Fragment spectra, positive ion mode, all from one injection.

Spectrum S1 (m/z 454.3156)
57.071; 14 <C4H9+> / 71.087; 11 <C5H11+> / 83.086; 7 <C6H11+> / 85.102; 10 <C6H13+> / 95.086; 7 <C7H11+> / 142.123; 18 <C8H16NO+> / 156.139; 13 <C9H18NO+> / 187.038; 16 / 188.040; 9 / 282.280; 31 <C18H36NO+> / 313.275; 100 <C19H37O3+> / 354.228; 19 / 413.379; 9 / 454.319; 10 <precursor>
Annotation?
Best ion formula, uncertain: C25H44NO6+. Estimated probability 0.57. tR 13.9 min.

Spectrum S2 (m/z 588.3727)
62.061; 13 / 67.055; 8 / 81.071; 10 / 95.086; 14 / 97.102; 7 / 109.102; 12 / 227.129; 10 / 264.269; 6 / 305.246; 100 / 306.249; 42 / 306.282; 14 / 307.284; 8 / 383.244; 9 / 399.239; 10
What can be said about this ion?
Small ions: 109.102 C8H13+, 97.102 C7H13+, 95.086 C7H11+, 81.071 C6H9+, 67.055 C5H7+. tR 13.9 min.

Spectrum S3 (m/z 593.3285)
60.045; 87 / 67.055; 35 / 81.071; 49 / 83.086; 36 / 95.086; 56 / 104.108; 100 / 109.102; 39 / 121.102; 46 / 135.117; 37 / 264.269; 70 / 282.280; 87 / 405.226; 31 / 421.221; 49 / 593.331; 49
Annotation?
Small ions: 135.117 C10H15+, 121.102 C9H13+, 109.102 C8H13+, 104.108 C5H14NO+, 95.086 C7H11+, 83.086 C6H11+, 81.071 C6H9+, 67.055 C5H7+. tR 13.9 min.

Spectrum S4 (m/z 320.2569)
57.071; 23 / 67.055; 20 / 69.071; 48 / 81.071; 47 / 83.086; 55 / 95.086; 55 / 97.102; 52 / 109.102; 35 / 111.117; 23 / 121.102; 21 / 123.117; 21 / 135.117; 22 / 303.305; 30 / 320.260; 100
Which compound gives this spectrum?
Small ions: 135.117 C10H15+, 123.117 C9H15+, 111.117 C8H15+, 109.102 C8H13+, 97.102 C7H13+, 95.086 C7H11+, 83.086 C6H11+, 81.071 C6H9+, 69.071 C5H9+, 67.055 C5H7+. tR 13.9 min.

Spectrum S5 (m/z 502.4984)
57.071; 2 / 67.055; 2 / 81.071; 3 / 89.060; 2 / 95.086; 3 / 97.102; 2 / 121.102; 2 / 195.004; 2 / 236.238; 16 <C16H30N+> / 264.269; 100 <C18H34N+> / 299.064; 3 / 344.978; 2 / 443.244; 2 / 502.502; 13 <precursor>
What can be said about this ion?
A weak lead: Cer 34:1;O2, C34H67NO3, [M+H-2H2O]+. Estimated probability 0.52. tR 13.9 min.

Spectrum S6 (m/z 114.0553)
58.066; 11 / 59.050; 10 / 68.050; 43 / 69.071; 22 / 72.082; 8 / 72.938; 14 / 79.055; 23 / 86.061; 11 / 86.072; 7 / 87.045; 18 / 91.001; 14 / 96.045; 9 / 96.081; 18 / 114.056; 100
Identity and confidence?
C5H8NO2+; most likely C5H7NO2 as [M+H]+. No structure assigned. tR 14.0 min.

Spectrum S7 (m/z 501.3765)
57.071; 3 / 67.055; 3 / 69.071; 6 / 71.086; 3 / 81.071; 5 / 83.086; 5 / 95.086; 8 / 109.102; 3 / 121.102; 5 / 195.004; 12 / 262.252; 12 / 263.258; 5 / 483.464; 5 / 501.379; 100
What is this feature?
Best ion formula, uncertain: C26H54NaO7+. Another ion of the same compound would help confirm this. tR 14.0 min.

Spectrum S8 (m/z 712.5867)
76.040; 11 / 120.081; 63 / 145.102; 26 <C11H13+> / 147.117; 11 <C11H15+> / 149.133; 13 <C11H17+> / 166.087; 100 <C9H12NO2+> / 184.073; 15 <C9H12O4+•> / 245.155; 17 <C16H21O2+> / 264.267; 15 / 309.259; 88 <C23H33+> / 319.243; 12 <C24H31+> / 337.252; 44 / 355.263; 59 / 412.288; 11 <C26H38NO3+>
Best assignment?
Best ion formula, uncertain: C45H78NO5+. Estimated probability 0.54. tR 14.0 min.

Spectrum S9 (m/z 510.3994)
57.071; 100 <C4H9+> / 60.045; 36 / 67.055; 37 <C5H7+> / 69.071; 46 <C5H9+> / 71.086; 81 <C5H11+> / 81.071; 72 <C6H9+> / 83.086; 61 <C6H11+> / 85.102; 46 <C6H13+> / 89.060; 52 <C4H9O2+> / 95.086; 96 <C7H11+> / 97.102; 44 <C7H13+> / 104.108; 37 / 109.102; 65 <C8H13+> / 142.027; 62 <C6H6O4+•>
What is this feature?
Best ion formula, uncertain: C26H56NO8+. The call may need more than this one scan. Estimated probability 0.76. tR 14.0 min.

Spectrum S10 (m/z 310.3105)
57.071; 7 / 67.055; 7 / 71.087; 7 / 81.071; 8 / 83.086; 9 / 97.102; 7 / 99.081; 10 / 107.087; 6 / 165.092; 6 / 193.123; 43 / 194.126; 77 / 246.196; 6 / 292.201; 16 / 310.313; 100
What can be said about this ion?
Best ion formula, uncertain: C20H40NO+. A better scan would help confirm this. Much of the strong signal is not assigned to this ion. tR 14.0 min.

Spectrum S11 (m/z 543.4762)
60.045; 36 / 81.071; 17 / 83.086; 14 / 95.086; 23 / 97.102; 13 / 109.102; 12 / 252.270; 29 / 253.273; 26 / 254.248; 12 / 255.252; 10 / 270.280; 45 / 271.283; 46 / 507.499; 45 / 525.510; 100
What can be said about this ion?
Small ions: 109.102 C8H13+, 97.102 C7H13+, 95.086 C7H11+, 83.086 C6H11+, 81.071 C6H9+. tR 14.0 min.

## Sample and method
Source given for the study: cereal vinegar sediment (food)
Acquired on: Q Exactive HF-X
Preparation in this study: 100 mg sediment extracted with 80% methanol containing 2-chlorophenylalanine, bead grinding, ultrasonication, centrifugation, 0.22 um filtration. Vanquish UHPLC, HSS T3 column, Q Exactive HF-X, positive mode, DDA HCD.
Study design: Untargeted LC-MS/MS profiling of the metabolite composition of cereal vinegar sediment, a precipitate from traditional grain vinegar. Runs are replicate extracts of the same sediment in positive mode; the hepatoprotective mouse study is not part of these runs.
Sample: extract: 80% methanol; method: positive mode, HSS T3, Q Exactive HF-X; material: cereal vinegar sediment
Title: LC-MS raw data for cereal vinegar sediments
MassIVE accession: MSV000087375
